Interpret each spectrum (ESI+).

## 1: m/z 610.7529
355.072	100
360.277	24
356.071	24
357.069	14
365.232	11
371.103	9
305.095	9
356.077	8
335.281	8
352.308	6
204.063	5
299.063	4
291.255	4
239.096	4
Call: Likely siloxane background ion. Elutes at 13.8 min.

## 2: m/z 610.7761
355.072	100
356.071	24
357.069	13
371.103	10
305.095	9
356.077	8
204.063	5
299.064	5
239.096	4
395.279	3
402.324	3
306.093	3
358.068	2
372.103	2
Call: Likely siloxane background ion. Elutes at 15.2 min.

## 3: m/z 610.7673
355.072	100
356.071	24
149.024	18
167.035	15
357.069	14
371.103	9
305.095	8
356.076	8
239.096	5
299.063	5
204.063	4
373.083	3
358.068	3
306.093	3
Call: Likely siloxane background ion. Elutes at 16.0 min.

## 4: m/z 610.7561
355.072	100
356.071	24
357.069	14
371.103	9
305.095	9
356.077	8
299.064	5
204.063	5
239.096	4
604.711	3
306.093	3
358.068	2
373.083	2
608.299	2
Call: Likely siloxane background ion. Elutes at 15.5 min.

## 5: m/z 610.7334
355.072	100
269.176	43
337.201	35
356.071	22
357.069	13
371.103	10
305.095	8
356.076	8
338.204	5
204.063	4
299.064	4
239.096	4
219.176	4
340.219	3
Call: Likely siloxane background ion. Elutes at 13.2 min.

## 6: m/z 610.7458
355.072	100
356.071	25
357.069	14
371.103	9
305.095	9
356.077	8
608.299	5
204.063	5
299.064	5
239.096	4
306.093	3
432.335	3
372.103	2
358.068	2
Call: Likely siloxane background ion. Elutes at 15.4 min.

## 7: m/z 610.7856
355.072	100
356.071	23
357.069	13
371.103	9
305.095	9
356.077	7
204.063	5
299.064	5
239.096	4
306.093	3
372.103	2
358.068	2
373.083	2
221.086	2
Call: Likely siloxane background ion. Elutes at 15.8 min.

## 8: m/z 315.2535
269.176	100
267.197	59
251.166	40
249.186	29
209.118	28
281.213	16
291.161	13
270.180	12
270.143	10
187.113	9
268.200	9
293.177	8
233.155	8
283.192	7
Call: Best ion formula, uncertain: C18H35O4+. Some main peaks are unassigned, so the spectrum may be mixed. Elutes at 13.0 min.

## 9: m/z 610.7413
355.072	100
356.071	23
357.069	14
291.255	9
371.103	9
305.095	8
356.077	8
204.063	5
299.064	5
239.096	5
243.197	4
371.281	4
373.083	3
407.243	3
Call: Likely siloxane background ion. Elutes at 13.3 min.

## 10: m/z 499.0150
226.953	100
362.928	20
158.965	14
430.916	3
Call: Likely inorganic or metal-containing ion. Elutes at 1.8 min.

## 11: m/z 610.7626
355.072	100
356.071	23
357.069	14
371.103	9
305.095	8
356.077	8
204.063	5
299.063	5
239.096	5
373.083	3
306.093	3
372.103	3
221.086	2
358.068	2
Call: Likely siloxane background ion. Elutes at 13.3 min.

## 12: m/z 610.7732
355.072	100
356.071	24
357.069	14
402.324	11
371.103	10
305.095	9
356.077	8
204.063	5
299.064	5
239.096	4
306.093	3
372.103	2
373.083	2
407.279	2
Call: Likely siloxane background ion. Elutes at 14.7 min.

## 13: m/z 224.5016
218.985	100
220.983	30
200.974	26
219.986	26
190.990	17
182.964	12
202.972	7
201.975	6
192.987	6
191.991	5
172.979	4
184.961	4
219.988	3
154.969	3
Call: Likely inorganic or metal-containing ion. Elutes at 1.5 min.

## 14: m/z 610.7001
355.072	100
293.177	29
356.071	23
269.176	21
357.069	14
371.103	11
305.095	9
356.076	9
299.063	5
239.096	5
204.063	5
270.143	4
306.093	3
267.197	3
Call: Likely siloxane background ion. Elutes at 13.1 min.

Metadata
Listed for the study as a whole: Synechococcus, environmental samples
Mass spectrometer: solariX
Preparation in this study: Solid-phase extraction of DOM (PPL), LC-MS/MS in positive mode on a solariX instrument.
Sample metadata: material: marine dissolved organic matter extract; method: positive mode MS2, solariX
Dataset: DOM Interlab-LCMS 2021- Lab 023
